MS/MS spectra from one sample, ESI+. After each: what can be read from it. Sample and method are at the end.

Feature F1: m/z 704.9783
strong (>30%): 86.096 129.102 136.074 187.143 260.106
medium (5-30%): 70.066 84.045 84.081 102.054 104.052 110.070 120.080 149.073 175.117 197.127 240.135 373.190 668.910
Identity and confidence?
By mass alone: 102.054 C4H8NO2+, 86.096 C5H12N+, 84.081 C5H10N+, 84.045 C4H6NO+, 70.066 C4H8N+. Possible markers: 86.096 (leucine or isoleucine immonium), 84.081 (lysine or pipecolate immonium), 84.045 (glutamate or glutamine fragment). No formula scored well. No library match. RT = 4.0 min

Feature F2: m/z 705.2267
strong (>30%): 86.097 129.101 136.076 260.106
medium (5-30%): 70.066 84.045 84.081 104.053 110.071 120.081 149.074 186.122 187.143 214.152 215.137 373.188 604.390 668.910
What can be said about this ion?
By mass alone: 86.097 C5H12N+, 84.081 C5H10N+, 84.045 C4H6NO+, 70.066 C4H8N+. Possible markers: 86.097 (leucine or isoleucine immonium), 84.081 (lysine or pipecolate immonium), 84.045 (glutamate or glutamine fragment). No formula scored well. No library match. RT = 4.0 min

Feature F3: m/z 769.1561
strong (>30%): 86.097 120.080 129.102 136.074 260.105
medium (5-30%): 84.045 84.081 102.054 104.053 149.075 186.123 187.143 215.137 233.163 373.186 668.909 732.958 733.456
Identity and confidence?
By mass alone: 102.054 C4H8NO2+, 84.081 C5H10N+. Possible markers: 84.081 (lysine or pipecolate immonium). No formula scored well. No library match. RT = 4.0 min

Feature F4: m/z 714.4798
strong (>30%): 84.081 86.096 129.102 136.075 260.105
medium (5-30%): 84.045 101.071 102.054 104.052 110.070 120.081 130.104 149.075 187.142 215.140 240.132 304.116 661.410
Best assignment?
By mass alone: 102.054 C4H8NO2+, 101.071 C4H9N2O+, 86.096 C5H12N+, 84.081 C5H10N+, 84.045 C4H6NO+. Possible markers: 86.096 (leucine or isoleucine immonium), 84.081 (lysine or pipecolate immonium), 84.045 (glutamate or glutamine fragment). No formula scored well. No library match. RT = 4.0 min

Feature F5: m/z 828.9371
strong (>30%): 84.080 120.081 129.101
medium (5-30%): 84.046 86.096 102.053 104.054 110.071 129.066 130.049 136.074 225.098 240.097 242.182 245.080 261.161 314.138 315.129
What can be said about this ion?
By mass alone: 102.053 C4H8NO2+, 86.096 C5H12N+, 84.080 C5H10N+. Possible markers: 86.096 (leucine or isoleucine immonium), 84.080 (lysine or pipecolate immonium). No formula scored well. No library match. RT = 4.0 min

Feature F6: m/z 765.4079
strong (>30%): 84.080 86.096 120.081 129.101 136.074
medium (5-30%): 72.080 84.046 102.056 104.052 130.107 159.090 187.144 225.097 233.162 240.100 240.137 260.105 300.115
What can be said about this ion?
By mass alone: 102.056 C4H8NO2+, 86.096 C5H12N+, 84.080 C5H10N+, 72.080 C4H10N+. Possible markers: 86.096 (leucine or isoleucine immonium), 84.080 (lysine or pipecolate immonium). No formula scored well. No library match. RT = 4.1 min

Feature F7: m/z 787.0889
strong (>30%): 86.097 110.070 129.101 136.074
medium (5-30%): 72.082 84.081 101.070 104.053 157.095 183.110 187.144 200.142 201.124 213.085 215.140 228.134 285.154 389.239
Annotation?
By mass alone: 101.070 C4H9N2O+, 84.081 C5H10N+, 72.082 C4H10N+. Possible markers: 84.081 (lysine or pipecolate immonium). No formula scored well. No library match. RT = 4.1 min

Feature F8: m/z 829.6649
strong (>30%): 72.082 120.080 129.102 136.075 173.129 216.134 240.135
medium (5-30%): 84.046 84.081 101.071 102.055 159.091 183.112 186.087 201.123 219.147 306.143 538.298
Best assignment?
By mass alone: 102.055 C4H8NO2+, 101.071 C4H9N2O+, 84.081 C5H10N+, 72.082 C4H10N+. Possible markers: 84.081 (lysine or pipecolate immonium). No formula scored well. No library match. RT = 4.2 min

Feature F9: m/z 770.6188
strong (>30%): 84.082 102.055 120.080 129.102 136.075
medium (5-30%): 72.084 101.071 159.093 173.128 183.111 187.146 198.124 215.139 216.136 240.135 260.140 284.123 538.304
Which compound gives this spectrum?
By mass alone: 102.055 C4H8NO2+, 101.071 C4H9N2O+. No formula scored well. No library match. RT = 4.2 min

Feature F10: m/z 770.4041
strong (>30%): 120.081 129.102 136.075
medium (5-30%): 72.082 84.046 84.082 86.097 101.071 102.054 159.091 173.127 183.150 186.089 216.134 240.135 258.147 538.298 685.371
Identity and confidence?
By mass alone: 102.054 C4H8NO2+, 101.071 C4H9N2O+, 86.097 C5H12N+. Possible markers: 86.097 (leucine or isoleucine immonium). No formula scored well. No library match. RT = 4.2 min

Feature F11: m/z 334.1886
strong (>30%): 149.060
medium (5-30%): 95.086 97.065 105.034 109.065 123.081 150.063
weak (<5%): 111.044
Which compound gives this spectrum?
By mass alone: 123.081 C8H11O+, 97.065 C6H9O+, 95.086 C7H11+. No formula scored well. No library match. RT = 4.3 min

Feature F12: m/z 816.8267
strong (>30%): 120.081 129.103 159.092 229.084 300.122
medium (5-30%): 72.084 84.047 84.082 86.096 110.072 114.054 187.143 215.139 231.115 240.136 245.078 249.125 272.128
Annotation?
By mass alone: 114.054 C5H8NO2+, 86.096 C5H12N+. Possible markers: 86.096 (leucine or isoleucine immonium). No formula scored well. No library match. RT = 4.3 min

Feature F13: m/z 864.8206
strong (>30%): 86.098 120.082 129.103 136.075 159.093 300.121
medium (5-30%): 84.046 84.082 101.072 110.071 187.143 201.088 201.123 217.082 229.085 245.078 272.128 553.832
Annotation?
No formula scored well. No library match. RT = 4.3 min

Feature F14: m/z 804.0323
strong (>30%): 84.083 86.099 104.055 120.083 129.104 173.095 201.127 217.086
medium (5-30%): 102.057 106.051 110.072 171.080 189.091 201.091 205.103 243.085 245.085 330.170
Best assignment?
No formula scored well. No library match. RT = 4.5 min

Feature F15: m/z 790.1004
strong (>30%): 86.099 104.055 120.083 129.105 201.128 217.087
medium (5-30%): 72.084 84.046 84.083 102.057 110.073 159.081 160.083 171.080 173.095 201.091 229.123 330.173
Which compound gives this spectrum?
No formula scored well. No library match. RT = 4.6 min

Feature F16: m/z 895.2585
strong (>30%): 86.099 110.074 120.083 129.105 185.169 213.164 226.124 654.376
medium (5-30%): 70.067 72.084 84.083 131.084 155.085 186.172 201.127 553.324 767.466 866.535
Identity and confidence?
By mass alone: 155.085 C12H11+. No formula scored well. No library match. RT = 4.6 min

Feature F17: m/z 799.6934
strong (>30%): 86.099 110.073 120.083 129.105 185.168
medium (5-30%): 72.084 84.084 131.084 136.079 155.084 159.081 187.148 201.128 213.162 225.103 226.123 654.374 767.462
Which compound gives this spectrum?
By mass alone: 155.084 C12H11+. No formula scored well. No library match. RT = 4.6 min

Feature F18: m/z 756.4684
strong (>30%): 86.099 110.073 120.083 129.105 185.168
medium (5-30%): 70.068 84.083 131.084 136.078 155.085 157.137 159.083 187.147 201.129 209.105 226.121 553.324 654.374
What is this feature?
By mass alone: 155.085 C12H11+. No formula scored well. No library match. RT = 4.6 min

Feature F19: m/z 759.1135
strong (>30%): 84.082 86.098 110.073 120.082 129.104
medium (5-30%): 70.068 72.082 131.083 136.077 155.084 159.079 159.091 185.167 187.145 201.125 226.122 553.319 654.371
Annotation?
No formula scored well. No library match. RT = 4.6 min

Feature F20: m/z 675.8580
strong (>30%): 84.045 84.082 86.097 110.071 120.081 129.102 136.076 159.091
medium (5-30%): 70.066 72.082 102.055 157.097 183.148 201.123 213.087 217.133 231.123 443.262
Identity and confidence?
By mass alone: 102.055 C4H8NO2+, 86.097 C5H12N+, 84.045 C4H6NO+. Possible markers: 86.097 (leucine or isoleucine immonium), 84.045 (glutamate or glutamine fragment). No formula scored well. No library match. RT = 4.6 min

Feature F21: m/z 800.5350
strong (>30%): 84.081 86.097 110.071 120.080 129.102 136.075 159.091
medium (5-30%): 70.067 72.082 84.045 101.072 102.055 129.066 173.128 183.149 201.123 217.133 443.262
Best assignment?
By mass alone: 102.055 C4H8NO2+, 101.072 C4H9N2O+, 86.097 C5H12N+, 84.081 C5H10N+, 84.045 C4H6NO+, 72.082 C4H10N+. Possible markers: 86.097 (leucine or isoleucine immonium), 84.081 (lysine or pipecolate immonium), 84.045 (glutamate or glutamine fragment). No formula scored well. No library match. RT = 4.6 min

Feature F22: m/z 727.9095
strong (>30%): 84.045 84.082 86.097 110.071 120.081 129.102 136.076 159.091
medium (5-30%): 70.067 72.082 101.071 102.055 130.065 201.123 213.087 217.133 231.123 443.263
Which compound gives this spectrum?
By mass alone: 102.055 C4H8NO2+, 101.071 C4H9N2O+, 86.097 C5H12N+, 84.082 C5H10N+, 84.045 C4H6NO+. Possible markers: 86.097 (leucine or isoleucine immonium), 84.082 (lysine or pipecolate immonium), 84.045 (glutamate or glutamine fragment). No formula scored well. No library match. RT = 4.7 min

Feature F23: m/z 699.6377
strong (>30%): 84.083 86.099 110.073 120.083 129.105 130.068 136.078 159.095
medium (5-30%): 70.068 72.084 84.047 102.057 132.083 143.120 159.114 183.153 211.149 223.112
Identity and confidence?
No formula scored well. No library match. RT = 4.7 min

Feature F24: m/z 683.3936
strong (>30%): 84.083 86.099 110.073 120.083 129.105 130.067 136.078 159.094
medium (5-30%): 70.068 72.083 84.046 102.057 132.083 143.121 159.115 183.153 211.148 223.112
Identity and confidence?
No formula scored well. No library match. RT = 4.7 min

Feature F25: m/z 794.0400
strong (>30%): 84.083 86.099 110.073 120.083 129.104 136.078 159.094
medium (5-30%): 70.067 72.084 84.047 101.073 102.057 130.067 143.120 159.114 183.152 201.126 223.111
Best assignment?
No formula scored well. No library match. RT = 4.8 min

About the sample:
Organism or sample type: Rattus sp.
Mass spectrometer: maXis
Preparation in this study: C18 reversed-phase UHPLC with Bruker maXis Impact, positive polarity LC-MS/MS.
Run details: material: pelvic floor muscle
Data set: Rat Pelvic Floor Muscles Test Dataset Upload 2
